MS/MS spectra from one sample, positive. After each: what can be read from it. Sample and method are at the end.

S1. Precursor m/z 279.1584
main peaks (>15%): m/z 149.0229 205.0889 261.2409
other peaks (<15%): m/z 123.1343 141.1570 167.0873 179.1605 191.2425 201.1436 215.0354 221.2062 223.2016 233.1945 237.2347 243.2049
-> Tentative composition C16H23O4+. Some main peaks are unassigned, so the spectrum may be mixed. Retention time: 19.6 min.

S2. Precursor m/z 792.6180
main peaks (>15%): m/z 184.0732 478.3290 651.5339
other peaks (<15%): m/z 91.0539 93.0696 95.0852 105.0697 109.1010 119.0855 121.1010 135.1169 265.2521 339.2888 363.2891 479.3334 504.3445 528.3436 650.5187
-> Low-mass fragments fit 135.1169 C10H15+, 121.1010 C9H13+, 119.0855 C9H11+, 109.1010 C8H13+, 105.0697 C8H9+, 95.0852 C7H11+, 93.0696 C7H9+, 91.0539 C7H7+. No formula scored well. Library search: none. Retention time: 20.5 min.

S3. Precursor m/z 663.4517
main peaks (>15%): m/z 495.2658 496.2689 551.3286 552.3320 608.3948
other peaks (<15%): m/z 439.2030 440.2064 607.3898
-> Likely Tris(2,4-di-tert-butylphenyl)phosphate, CC(C)(C)c1ccc(OP(=O)(Oc2ccc(C(C)(C)C)cc2C(C)(C)C)Oc2ccc(C(C)(C)C)cc2C(C)(C)C)c(C(C)(C)C)c1 (C42H63O4P, [M+H]+). Retention time: 21.3 min.

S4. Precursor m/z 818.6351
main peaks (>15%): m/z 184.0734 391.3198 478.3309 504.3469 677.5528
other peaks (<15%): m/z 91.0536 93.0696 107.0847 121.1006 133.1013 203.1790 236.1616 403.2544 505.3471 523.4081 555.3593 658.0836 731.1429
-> Low-mass fragments fit 133.1013 C10H13+, 121.1006 C9H13+, 93.0696 C7H9+, 91.0536 C7H7+. No formula scored well. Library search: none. Retention time: 20.6 min.

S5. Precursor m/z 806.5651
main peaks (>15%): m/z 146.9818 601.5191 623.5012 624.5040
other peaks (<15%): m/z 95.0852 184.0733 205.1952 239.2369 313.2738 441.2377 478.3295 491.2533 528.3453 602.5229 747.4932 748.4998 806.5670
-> Tentative composition C44H82NNaO8P+. Class: Glycerophospholipids. Retention time: 20.4 min.
Annotated peaks: 146.9818 C2H5NaO4P+; 313.2738 C19H37O3+; 491.2533 C25H41NaO6P+; 601.5191 C39H69O4+; 747.4932 C41H73NaO8P+; 806.5670 C44H82NNaO8P+ precursor

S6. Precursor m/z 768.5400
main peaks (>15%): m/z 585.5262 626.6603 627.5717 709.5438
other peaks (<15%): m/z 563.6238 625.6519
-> Tentative composition C43H77NO8P+. What was isolated is the M+2 isotope of that ion. Retention time: 19.7 min.

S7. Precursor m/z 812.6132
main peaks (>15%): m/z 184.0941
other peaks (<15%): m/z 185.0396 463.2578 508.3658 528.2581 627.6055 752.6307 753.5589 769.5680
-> Tentative composition C46H87NO8P+. This scan alone may not settle the call. Retention time: 21.3 min.

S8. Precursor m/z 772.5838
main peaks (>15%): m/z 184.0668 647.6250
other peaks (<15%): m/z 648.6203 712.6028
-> Tentative composition C43H83NO8P+. This scan alone may not settle the call. Some main peaks are unassigned, so the spectrum may be mixed. Retention time: 19.8 min.

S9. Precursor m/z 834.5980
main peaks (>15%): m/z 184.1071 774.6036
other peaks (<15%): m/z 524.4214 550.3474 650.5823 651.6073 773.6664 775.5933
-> Tentative composition C48H85NO8P+. This scan alone may not settle the call. Some main peaks are unassigned, so the spectrum may be mixed. Retention time: 20.4 min.

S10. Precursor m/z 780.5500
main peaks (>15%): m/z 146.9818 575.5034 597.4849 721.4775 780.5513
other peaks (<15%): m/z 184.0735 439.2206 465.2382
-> Ion C42H80NNaO8P+, likely [M+Na]+ of C42H80NO8P; structure open. Class: Glycerophospholipids. Retention time: 19.4 min.
Annotated peaks: 146.9818 C2H5NaO4P+; 575.5034 C37H67O4+; 721.4775 C39H71NaO8P+; 780.5513 C42H80NNaO8P+ precursor

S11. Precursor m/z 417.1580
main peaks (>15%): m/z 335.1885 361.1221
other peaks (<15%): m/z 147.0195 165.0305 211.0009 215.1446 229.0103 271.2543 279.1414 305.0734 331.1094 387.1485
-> Tentative composition C22H26ClN2O4+. This scan alone may not settle the call. Retention time: 20.5 min.

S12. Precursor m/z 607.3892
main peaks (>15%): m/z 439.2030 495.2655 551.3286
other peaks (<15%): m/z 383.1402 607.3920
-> Ion C38H56O4P+, likely [M+H]+ of C38H55O4P; structure open. Class: Organic phosphoric acids and derivatives. Retention time: 21.4 min.
Possible structures for C38H55O4P [M+H]+ (probability): CC(C)(C)c1ccc(OP(=O)(Oc2ccc(C(C)(C)C)cc2C(C)(C)C)Oc2ccc(C(C)(C)C)cc2C(C)(C)C)cc1 (in silico) 0.16; (2-tert-butylphenyl) bis(2,4-ditert-butylphenyl) phosphate, CC(C)(C)c1ccc(OP(=O)(Oc2ccccc2C(C)(C)C)Oc2ccc(C(C)(C)C)cc2C(C)(C)C)c(C(C)(C)C)c1 0.04; other 0.80
Annotated peaks: 439.2030 C26H32O4P+; 495.2655 C30H40O4P+; 551.3286 C34H48O4P+; 607.3920 C38H56O4P+ precursor

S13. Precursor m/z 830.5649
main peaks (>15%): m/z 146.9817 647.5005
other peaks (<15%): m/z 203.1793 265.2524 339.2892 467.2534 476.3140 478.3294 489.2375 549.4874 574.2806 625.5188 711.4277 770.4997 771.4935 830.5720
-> Ion C46H82NNaO8P+, likely [M+Na]+ of C46H82NO8P; structure open. Class: Glycerophospholipids. Retention time: 19.2 min.
Annotated peaks: 146.9817 C2H5NaO4P+; 339.2892 C21H39O3+; 489.2375 C25H39NaO6P+; 625.5188 C41H69O4+; 771.4935 C43H73NaO8P+; 830.5720 C46H82NNaO8P+ precursor

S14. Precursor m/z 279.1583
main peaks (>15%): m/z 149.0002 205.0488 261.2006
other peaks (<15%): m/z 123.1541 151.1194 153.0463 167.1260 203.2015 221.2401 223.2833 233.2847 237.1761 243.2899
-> The ion is C16H23O4+. This scan alone may not settle the call. Some main peaks are unassigned, so the spectrum may be mixed. Retention time: 20.1 min.

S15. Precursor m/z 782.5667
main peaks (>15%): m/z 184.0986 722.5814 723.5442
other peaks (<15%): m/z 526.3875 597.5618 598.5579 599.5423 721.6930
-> The ion is C44H81NO8P+. This scan alone may not settle the call. Retention time: 19.3 min.

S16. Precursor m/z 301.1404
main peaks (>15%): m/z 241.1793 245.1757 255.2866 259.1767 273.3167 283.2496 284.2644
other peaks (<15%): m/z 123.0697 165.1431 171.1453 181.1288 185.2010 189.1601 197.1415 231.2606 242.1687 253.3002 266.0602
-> The ion is C16H22NaO4+. This ion alone may not settle the call. Retention time: 20.1 min.

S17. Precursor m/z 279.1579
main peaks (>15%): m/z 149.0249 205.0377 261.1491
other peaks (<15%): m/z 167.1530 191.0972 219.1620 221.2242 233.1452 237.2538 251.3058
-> The ion is C16H23O4+. This scan alone may not settle the call. Some main peaks are unassigned, so the spectrum may be mixed. Retention time: 21.0 min.

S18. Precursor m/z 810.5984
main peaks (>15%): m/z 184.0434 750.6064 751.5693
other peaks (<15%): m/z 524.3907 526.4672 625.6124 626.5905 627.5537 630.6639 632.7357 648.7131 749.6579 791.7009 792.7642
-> Tentative composition C46H85NO8P+. This scan alone may not settle the call. Retention time: 21.2 min.

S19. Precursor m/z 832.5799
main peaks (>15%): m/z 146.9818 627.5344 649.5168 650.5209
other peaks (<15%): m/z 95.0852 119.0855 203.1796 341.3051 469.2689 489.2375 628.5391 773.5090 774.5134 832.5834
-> A weak lead: PC 38:4, C46H84NO8P, [M+Na]+. Retention time: 20.9 min.
Annotated peaks: 146.9818 C2H5NaO4P+; 341.3051 C21H41O3+; 489.2375 C25H39NaO6P+; 627.5344 C41H71O4+; 773.5090 C43H75NaO8P+; 832.5834 C46H84NNaO8P+ precursor

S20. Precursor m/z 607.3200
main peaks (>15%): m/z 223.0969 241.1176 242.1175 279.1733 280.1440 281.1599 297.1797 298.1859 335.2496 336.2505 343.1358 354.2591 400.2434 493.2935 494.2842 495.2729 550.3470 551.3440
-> Tentative composition C33H51O6P2+. What was isolated is the M+2 isotope of that ion. Retention time: 20.5 min.

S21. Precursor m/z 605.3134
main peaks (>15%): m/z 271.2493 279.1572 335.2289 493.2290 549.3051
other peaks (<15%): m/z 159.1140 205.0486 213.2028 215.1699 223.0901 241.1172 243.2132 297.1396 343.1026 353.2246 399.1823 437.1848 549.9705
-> The ion is C33H51O6P2+. This scan alone may not settle the call. Retention time: 20.6 min.

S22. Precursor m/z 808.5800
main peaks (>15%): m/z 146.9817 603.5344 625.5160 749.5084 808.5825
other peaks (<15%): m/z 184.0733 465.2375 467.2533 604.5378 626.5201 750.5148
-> The ion is C44H84NNaO8P+. Class: Glycerophospholipids. Retention time: 21.1 min.
Annotated peaks: 146.9817 C2H5NaO4P+; 603.5344 C39H71O4+; 749.5084 C41H75NaO8P+; 808.5825 C44H84NNaO8P+ precursor

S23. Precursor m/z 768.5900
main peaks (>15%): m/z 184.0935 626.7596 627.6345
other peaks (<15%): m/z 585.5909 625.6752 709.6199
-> Tentative composition C44H83NO7P+. This scan alone may not settle the call. Retention time: 20.3 min.

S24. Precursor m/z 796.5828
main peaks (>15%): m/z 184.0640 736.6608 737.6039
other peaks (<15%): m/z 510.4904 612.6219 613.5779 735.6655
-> Tentative composition C45H83NO8P+. Class: Glycerophospholipids. Retention time: 19.9 min.

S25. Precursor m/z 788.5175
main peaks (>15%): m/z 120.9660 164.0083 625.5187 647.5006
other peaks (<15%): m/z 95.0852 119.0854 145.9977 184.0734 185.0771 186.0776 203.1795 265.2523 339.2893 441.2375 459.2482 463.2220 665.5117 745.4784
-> Tentative composition C43H76NNaO8P+. Class: Glycerophospholipids. Retention time: 19.6 min.
Annotated peaks: 164.0083 C2H8NNaO4P+; 339.2893 C21H39O3+; 463.2220 C23H37NaO6P+; 625.5187 C41H69O4+; 745.4784 C41H71NaO8P+

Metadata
Sample origin: Homo sapiens
Acquired on: LTQ Orbitrap Velos
Method: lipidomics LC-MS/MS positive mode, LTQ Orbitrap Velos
Extract: chloroform/methanol lipid phase (MPLEx)
Time: 8 h
Material: hepatocarcinoma cell line cells
Treatment: mock infection (no virus)
Dataset: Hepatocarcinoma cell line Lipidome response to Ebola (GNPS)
Tags: omics, lipidomics, Ebola
